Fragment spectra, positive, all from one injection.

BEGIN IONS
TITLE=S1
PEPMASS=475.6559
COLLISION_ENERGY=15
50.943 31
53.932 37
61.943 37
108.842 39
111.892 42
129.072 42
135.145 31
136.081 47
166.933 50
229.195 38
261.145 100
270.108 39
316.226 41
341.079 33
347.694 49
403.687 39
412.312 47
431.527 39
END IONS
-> Likely multiply charged ion. Another ion of the same compound would help confirm this. Retention 9.8 min.

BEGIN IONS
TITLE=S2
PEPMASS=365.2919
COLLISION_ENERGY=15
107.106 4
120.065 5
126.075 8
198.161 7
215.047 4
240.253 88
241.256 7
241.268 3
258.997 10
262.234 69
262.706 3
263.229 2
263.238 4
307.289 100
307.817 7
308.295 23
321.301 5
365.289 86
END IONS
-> Not annotated. Retention 9.8 min.

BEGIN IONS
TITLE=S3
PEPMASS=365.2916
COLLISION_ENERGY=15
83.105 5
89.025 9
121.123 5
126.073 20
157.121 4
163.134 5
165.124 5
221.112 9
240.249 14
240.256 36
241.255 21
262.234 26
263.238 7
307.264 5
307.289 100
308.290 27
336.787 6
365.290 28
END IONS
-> No confident match or formula. Retention 9.9 min.

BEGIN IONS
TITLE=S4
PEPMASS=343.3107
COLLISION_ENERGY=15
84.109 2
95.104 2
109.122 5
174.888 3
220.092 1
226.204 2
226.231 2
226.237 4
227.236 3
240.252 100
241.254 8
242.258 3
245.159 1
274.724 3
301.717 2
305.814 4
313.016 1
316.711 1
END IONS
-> Tentative formulas, best first: C23H39N2+ (score 0.12, explains 30%). Retention 9.9 min.

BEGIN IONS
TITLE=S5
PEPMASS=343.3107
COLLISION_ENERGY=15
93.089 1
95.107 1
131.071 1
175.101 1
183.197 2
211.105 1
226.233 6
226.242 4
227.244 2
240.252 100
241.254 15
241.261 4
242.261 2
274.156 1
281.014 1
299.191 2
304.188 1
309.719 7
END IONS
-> Tentative formulas, best first: C23H39N2+ (score 0.25, explains 43%). Retention 9.9 min.

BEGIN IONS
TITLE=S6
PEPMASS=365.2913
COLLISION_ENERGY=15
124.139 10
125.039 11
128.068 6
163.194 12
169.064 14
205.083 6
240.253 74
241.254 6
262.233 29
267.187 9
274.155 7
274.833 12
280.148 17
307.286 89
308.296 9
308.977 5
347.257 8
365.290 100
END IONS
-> Unassigned. Retention 10.0 min.

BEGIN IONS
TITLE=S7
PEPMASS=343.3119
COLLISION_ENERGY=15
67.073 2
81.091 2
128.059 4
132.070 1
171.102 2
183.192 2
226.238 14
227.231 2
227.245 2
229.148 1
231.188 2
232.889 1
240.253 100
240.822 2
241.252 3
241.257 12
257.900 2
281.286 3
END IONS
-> Tentative formulas, best first: C23H39N2+ (score 0.14, explains 40%). Retention 10.0 min.

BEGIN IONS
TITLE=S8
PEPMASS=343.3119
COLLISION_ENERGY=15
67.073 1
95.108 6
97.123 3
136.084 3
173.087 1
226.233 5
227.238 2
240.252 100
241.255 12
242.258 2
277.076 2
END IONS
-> Tentative formulas, best first: C23H39N2+ (score 0.14, explains 36%). Retention 10.0 min.

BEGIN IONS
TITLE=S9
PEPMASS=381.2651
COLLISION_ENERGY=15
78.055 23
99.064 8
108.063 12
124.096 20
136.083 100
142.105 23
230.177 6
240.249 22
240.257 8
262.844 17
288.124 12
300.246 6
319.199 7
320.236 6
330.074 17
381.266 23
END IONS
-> No annotation. Retention 10.0 min.

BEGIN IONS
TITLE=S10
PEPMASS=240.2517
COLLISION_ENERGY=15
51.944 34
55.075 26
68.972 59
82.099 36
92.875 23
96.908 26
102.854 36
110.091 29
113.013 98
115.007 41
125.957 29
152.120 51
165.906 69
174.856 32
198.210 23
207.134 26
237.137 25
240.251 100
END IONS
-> Unknown. Retention 10.0 min.

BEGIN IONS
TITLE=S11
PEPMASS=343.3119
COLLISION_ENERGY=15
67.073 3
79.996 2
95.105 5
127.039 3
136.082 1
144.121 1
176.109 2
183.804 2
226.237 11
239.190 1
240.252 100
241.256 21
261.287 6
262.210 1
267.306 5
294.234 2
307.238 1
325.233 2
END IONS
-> Tentative formulas, best first: C23H39N2+ (score 0.29, explains 37%). Retention 10.0 min.

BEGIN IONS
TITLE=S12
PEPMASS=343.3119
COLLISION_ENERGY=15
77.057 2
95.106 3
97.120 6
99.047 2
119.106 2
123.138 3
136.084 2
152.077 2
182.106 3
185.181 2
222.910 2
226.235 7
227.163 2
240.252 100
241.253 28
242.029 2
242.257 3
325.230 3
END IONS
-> Tentative formulas, best first: C23H39N2+ (score 0.10, explains 30%). Retention 10.0 min.

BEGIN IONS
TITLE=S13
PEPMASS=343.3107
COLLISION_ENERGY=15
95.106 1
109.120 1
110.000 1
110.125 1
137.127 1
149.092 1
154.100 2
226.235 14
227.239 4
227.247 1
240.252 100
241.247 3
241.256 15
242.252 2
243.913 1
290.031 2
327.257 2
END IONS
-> Tentative formulas, best first: C23H39N2+ (score 0.19, explains 31%). Retention 10.1 min.

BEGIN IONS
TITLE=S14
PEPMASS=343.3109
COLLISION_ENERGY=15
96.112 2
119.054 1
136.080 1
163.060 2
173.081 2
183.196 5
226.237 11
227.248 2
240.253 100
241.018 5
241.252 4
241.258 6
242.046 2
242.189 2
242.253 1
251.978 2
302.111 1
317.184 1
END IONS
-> Tentative formulas, best first: C23H39N2+ (score 0.29, explains 47%). Retention 10.1 min.

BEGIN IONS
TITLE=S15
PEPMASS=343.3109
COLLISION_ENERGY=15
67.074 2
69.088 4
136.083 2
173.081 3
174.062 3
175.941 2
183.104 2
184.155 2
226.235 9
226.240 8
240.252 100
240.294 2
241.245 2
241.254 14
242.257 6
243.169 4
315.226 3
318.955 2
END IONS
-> Tentative formulas, best first: C23H39N2+ (score 0.13, explains 32%). Retention 10.3 min.

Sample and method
Mass spectrometer: Waters SYNAPT G2-S
